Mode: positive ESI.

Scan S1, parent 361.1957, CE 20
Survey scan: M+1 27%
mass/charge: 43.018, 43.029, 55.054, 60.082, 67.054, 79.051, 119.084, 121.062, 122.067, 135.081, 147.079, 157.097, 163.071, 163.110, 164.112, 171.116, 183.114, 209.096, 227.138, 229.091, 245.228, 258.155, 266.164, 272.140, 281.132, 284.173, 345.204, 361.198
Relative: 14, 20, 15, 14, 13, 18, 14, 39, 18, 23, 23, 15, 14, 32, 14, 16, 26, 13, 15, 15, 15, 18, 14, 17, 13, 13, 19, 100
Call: Ion formula C21H29O5+; adduct and structure open. This scan alone may not settle the call. Eluted at 579 s.

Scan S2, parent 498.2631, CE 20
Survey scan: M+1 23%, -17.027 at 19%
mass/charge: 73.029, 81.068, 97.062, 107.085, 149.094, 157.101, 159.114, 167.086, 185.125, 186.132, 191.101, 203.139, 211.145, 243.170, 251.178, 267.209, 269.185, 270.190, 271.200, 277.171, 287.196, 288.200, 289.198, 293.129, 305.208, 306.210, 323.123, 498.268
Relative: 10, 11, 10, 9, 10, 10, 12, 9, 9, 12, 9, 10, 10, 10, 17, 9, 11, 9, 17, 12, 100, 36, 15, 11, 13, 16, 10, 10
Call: Ion formula probably C25H40NO9+. This scan alone may not settle the call. Eluted at 579 s.

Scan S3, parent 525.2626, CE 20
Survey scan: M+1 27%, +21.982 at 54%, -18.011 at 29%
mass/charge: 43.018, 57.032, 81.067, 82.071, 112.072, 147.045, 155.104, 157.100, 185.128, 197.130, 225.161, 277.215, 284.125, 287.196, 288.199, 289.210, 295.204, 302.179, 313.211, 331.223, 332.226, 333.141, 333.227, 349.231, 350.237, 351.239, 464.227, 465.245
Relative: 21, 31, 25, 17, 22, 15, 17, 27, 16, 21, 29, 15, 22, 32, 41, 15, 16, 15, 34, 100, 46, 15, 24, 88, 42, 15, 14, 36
ann: C2H3O+, C3H5O+, -, -, -, -, C9H15O2+, C12H13+, -, C15H17+, C17H21+, C18H29O2+, -, C19H27O2+, -, -, C21H27O+, -, C21H29O2+, C21H31O3+, -, -, C17H33O6+, C21H33O4+, -, -, -, C25H37O8+
Call: Ion formula C27H41O10+; adduct and structure open. This scan alone may not settle the call. Confidence 0.95. Eluted at 579 s.
Ranked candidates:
  CC12CC(=O)C3C(CCC4CC(OC5OC(C(=O)O)C(O)C(O)C5O)CCC43C)C1CCC2C(=O)CO as [M+H]+ 0.12
  Cortolone-3-glucuronide, CC12CC(OC3OC(C(=O)O)C(O)C(O)C3O)CCC1CCC1C2C(=O)CC2(C)C1CCC2(O)C(O)CO as [M+H-H2O]+ 0.05
  something else 0.83

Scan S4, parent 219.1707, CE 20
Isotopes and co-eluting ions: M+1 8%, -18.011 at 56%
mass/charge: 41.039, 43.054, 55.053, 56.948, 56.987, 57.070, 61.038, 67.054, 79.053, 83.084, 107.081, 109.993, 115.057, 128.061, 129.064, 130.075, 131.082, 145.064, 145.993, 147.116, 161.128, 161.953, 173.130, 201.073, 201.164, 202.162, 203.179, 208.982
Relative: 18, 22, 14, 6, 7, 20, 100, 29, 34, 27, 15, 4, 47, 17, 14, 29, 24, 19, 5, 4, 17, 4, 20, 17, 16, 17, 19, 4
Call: Ion formula C15H23O+; adduct and structure open. This scan alone may not settle the call. Much of the strong signal is not assigned to this ion. Eluted at 579 s.

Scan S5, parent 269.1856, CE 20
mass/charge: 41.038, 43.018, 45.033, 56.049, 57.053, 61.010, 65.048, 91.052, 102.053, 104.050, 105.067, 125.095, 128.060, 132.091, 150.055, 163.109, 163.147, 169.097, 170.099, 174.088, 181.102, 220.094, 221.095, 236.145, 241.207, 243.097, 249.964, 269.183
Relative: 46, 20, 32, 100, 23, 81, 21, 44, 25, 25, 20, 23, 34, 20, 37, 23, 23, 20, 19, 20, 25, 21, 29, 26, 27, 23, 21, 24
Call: Low-mass fragments fit 102.053 C4H8NO2+, 56.049 C3H6N+, 45.033 C2H5O+, 43.018 C2H3O+, 41.038 C3H5+. The spectrum may be mixed. Eluted at 579 s.

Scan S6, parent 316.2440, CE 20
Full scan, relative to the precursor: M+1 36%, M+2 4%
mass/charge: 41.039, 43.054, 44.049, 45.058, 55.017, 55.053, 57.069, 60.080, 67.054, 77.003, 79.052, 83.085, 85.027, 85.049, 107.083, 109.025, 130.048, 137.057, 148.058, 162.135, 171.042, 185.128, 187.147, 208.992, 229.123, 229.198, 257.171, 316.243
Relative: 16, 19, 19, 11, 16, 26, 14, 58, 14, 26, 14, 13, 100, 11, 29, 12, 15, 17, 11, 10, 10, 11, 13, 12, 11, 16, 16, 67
ann: C3H5+, C3H7+, C2H6N+, -, C3H3O+, C4H7+, C4H9+, C3H10N+, C5H7+, -, C6H7+, C6H11+, C4H5O2+, -, C8H11+, -, C5H8NO3+, -, -, -, -, -, C14H19+, -, -, -, C14H25O4+, -
Call: Ion formula probably C17H34NO4+. Confidence 0.69. Eluted at 580 s.

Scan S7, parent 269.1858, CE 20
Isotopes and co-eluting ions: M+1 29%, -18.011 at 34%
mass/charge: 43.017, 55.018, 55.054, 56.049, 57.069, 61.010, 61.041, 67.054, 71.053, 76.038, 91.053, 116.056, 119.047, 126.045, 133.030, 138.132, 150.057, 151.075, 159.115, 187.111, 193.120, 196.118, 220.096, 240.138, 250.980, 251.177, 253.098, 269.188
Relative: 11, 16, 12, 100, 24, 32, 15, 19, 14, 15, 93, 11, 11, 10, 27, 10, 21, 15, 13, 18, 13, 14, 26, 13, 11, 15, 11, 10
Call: Mass differences fit H2O to 251.177. Low-mass fragments fit 76.038 C2H6NO2+, 57.069 C4H9+, 56.049 C3H6N+, 55.054 C4H7+, 55.018 C3H3O+, 43.017 C2H3O+. Eluted at 580 s.

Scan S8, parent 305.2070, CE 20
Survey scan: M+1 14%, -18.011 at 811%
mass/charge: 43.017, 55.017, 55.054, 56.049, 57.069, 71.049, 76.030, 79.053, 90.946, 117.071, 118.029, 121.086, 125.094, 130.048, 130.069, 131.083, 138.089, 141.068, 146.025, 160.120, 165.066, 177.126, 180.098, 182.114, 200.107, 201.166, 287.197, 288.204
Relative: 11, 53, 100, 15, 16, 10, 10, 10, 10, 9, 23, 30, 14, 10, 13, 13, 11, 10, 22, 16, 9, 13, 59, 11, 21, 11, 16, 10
ann: C2H3O+, C3H3O+, C4H7+, -, C4H9+, C4H7O+, -, C6H7+, -, C9H9+, -, C5H13O3+, C8H13O+, -, -, C10H11+, -, C11H9+, -, -, -, C12H17O+, -, -, -, -, C19H27O2+, -
Call: Ion formula C19H29O3+; adduct and structure open. This scan alone may not settle the call. Confidence 0.96. Eluted at 580 s.
Ranked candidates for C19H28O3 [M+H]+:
  7a hydroxy dhea, CC12CCC3C(C(O)C=C4CC(O)CCC43C)C1CCC2=O 0.21
  11-Ketoandrosterone, CC12CC(=O)C3C(CCC4CC(O)CCC43C)C1CCC2=O 0.10
  4,5-Epoxy-17beta-hydroxy-5-androstan-3-one, CC12CCC3C(CCC45OC4C(=O)CCC35C)C1CCC2O 0.05
  something else 0.64

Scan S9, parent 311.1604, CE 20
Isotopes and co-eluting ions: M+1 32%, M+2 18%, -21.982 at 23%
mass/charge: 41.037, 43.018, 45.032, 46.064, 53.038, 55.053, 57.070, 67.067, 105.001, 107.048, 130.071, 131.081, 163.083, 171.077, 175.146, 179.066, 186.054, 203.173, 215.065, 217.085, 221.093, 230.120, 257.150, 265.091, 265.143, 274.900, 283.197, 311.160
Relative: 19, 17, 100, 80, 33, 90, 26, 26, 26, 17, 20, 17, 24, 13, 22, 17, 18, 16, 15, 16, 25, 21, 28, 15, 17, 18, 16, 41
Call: Ranked ion formulas (unconfirmed): C15H23N2O5+ 0.08. Low-mass fragments fit 57.070 C4H9+, 55.053 C4H7+, 46.064 C2H8N+, 45.032 C2H5O+, 43.018 C2H3O+, 41.037 C3H5+. Eluted at 580 s.

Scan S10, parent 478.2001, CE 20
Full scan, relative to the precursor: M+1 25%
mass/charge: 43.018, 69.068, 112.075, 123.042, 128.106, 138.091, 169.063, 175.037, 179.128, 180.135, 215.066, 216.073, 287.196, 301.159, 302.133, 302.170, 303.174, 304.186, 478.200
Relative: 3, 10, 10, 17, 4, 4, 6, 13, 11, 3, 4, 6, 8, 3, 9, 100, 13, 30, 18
ann: -, C5H9+, C6H10NO+, C7H7O2+, -, -, C12H9O+, C10H7O3+, C8H19O4+, -, -, -, C19H27O2+, -, -, -, -, -, C24H32NO9+ (precursor)
Call: Ion formula probably C24H32NO9+. Confidence 0.58. Eluted at 581 s.

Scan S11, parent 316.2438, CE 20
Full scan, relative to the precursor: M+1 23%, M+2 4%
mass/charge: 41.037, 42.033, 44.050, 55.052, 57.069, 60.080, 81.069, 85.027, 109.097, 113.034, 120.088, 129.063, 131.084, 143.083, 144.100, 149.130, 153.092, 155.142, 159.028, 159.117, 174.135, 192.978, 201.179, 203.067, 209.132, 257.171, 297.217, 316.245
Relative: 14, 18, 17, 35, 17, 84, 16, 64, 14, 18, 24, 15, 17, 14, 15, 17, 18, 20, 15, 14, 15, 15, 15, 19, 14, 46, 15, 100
ann: C3H5+, C2H4N+, C2H6N+, C4H7+, C4H9+, C3H10N+, C6H9+, C4H5O2+, -, -, -, -, C10H11+, C11H11+, C7H14NO2+, C11H17+, -, C10H19O+, -, C12H15+, -, -, -, -, -, C14H25O4+, -, C17H34NO4+ (precursor)
Call: Ion formula probably C17H34NO4+. Confidence 0.69. Eluted at 581 s.

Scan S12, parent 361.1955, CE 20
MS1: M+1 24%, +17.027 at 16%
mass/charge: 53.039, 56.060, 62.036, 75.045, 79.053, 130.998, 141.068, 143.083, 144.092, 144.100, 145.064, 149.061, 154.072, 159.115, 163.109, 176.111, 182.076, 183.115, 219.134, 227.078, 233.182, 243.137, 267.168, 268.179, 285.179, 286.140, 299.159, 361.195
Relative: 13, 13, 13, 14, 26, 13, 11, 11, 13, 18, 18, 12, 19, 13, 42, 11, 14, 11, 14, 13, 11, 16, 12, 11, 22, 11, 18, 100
ann: C4H5+, -, -, C3H7O2+, C6H7+, C4H3O5+, C11H9+, C11H11+, -, -, C10H9O+, -, -, C12H15+, C11H15O+, -, -, C14H15+, -, -, -, C16H19O2+, -, -, -, -, C19H23O3+, C21H29O5+ (precursor)
Call: Ion formula C21H29O5+; adduct and structure open. This scan alone may not settle the call. Confidence 0.94. Eluted at 581 s.
Ranked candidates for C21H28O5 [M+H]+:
  Cortisone, CC12CCC(=O)C=C1CCC1C2C(=O)CC2(C)C1CCC2(O)C(=O)CO 0.05
  Aldosterone, CC12CCC(=O)C=C1CCC1C2C(O)CC2(C=O)C(C(=O)CO)CCC12 0.04
  aldosterone hemiacetal, CC12CCC(=O)C=C1CCC1C2C2CC3(C(O)O2)C(C(=O)CO)CCC13 0.03
  20beta-dihydroprednisone, CC12C=CC(=O)C=C1CCC1C2C(=O)CC2(C)C1CCC2(O)C(O)CO 0.03
  something else 0.85

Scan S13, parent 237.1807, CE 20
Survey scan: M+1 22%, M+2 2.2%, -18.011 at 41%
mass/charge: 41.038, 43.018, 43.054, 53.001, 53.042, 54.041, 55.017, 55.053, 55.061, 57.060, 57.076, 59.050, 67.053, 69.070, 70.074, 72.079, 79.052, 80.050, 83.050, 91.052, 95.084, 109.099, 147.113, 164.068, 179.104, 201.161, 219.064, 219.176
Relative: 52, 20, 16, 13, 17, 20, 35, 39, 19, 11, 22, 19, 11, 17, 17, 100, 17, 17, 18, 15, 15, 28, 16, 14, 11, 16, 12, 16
ann: C3H5+, C2H3O+, C3H7+, C3HO+, -, -, C3H3O+, C4H7+, -, -, -, C3H7O+, C5H7+, C5H9+, -, -, C6H7+, -, C5H7O+, C7H7+, C7H11+, C8H13+, -, -, C11H15O2+, C15H21+, -, -
Call: Ion formula C15H25O2+; adduct and structure open. This scan alone may not settle the call. Confidence 0.95. Eluted at 581 s.

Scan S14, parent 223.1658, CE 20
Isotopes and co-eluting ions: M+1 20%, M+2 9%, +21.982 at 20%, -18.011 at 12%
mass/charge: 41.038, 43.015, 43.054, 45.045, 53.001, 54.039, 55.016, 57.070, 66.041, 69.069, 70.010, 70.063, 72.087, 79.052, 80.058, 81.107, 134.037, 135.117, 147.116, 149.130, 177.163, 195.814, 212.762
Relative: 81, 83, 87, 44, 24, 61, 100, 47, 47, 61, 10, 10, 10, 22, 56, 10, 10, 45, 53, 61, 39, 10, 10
ann: C3H5+, -, C3H7+, -, C3HO+, -, C3H3O+, C4H9+, -, C5H9+, -, -, -, C6H7+, -, -, -, C10H15+, C11H15+, -, C13H21+, -, -
Call: Ion C14H23O2+, likely [M+H]+ of C14H22O2; structure open. This scan alone may not settle the call. Confidence 0.84. Eluted at 581 s.

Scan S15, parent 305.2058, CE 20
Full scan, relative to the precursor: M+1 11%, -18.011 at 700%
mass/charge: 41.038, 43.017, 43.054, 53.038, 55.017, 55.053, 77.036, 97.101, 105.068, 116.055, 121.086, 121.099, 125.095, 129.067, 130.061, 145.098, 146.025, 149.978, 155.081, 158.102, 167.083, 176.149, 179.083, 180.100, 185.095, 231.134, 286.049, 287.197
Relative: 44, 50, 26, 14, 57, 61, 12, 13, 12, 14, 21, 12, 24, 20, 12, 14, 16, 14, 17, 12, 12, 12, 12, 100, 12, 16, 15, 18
ann: C3H5+, C2H3O+, C3H7+, C4H5+, C3H3O+, C4H7+, C6H5+, C7H13+, C8H9+, -, C5H13O3+, -, C8H13O+, -, -, -, -, -, -, -, C13H11+, -, -, -, -, C15H19O2+, -, C19H27O2+
Call: Ion formula C19H29O3+; adduct and structure open. This scan alone may not settle the call. Confidence 0.96. Eluted at 581 s.
Ranked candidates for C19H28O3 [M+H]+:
  7a hydroxy dhea, CC12CCC3C(C(O)C=C4CC(O)CCC43C)C1CCC2=O 0.21
  11-Ketoandrosterone, CC12CC(=O)C3C(CCC4CC(O)CCC43C)C1CCC2=O 0.10
  4,5-Epoxy-17beta-hydroxy-5-androstan-3-one, CC12CCC3C(CCC45OC4C(=O)CCC35C)C1CCC2O 0.05
  something else 0.64

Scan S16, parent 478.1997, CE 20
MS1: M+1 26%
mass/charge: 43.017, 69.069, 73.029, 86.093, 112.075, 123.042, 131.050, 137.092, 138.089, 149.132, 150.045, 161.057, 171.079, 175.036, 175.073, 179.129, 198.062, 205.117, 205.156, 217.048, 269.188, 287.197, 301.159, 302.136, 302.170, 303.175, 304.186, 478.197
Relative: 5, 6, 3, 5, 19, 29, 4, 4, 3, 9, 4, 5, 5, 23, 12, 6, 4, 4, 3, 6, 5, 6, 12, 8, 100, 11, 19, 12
ann: C2H3O+, C5H9+, -, -, C6H10NO+, C7H7O2+, C9H7O+, -, -, C11H17+, -, C10H9O2+, C12H11O+, -, C11H11O2+, -, -, -, -, C12H9O4+, C19H25O+, C19H27O2+, C22H21O+, C17H20NO4+, -, -, -, -
Call: Ion formula probably C24H32NO9+. Confidence 0.58. Eluted at 581 s.

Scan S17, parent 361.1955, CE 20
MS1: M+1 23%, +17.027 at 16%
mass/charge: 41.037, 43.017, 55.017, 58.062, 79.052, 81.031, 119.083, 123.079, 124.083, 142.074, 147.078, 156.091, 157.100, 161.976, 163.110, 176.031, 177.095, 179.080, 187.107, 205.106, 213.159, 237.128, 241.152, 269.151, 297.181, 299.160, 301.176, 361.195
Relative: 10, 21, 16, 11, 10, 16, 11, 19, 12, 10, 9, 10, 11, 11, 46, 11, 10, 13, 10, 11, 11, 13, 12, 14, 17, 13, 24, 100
ann: C3H5+, C2H3O+, C3H3O+, -, C6H7+, C5H5O+, C9H11+, C8H11O+, -, -, -, -, C12H13+, -, C11H15O+, -, -, -, -, C9H17O5+, -, -, -, C18H21O2+, C20H25O2+, C19H23O3+, C19H25O3+, C21H29O5+ (precursor)
Call: Ion formula C21H29O5+; adduct and structure open. This scan alone may not settle the call. Confidence 0.93. Eluted at 581 s.
Ranked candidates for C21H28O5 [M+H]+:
  Cortisone, CC12CCC(=O)C=C1CCC1C2C(=O)CC2(C)C1CCC2(O)C(=O)CO 0.19
  something else 0.81

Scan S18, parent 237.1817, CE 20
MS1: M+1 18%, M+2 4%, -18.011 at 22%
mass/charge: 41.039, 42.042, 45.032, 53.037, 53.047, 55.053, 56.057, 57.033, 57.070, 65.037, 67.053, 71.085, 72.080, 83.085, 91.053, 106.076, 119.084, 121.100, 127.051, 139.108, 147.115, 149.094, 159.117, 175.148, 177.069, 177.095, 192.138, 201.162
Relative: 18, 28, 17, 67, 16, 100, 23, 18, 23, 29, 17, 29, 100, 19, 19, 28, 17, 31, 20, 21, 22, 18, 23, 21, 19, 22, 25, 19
ann: C3H5+, -, C2H5O+, C4H5+, -, C4H7+, -, C3H5O+, C4H9+, C5H5+, C5H7+, C5H11+, -, C6H11+, C7H7+, -, C9H11+, C9H13+, -, -, C11H15+, C10H13O+, C12H15+, C13H19+, -, -, -, C15H21+
Call: Ion formula C15H25O2+; adduct and structure open. This scan alone may not settle the call. Confidence 0.96. Eluted at 581 s.

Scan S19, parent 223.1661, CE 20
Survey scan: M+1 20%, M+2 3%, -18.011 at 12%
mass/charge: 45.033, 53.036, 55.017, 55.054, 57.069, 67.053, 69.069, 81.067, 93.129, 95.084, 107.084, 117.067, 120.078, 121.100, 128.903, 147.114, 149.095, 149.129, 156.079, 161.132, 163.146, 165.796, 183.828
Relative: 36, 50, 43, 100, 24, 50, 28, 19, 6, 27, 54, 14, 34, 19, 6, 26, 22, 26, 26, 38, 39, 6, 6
ann: C2H5O+, -, C3H3O+, C4H7+, C4H9+, C5H7+, C5H9+, -, -, C7H11+, C8H11+, -, -, C9H13+, -, -, C10H13O+, -, -, C12H17+, C12H19+, -, -
Call: Ion formula C14H23O2+; adduct and structure open. This scan alone may not settle the call. Confidence 0.95. Eluted at 581 s.

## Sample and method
Organism: Homo sapiens
MS platform: Bruker TIMS tof MS
Study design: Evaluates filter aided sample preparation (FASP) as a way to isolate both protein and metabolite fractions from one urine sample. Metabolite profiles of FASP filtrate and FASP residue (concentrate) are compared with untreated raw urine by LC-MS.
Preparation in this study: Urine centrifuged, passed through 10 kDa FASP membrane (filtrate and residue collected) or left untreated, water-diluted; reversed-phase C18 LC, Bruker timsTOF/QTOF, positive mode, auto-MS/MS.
Material: urine
Extract: FASP filtrate
This injection: factor: Metabolite peak Area; chromatography: Reversed phase; Bruker Intensity Solo 1.8 C18-2 (2.1 × 100 mm 1.8 μm 90 Å)
Title: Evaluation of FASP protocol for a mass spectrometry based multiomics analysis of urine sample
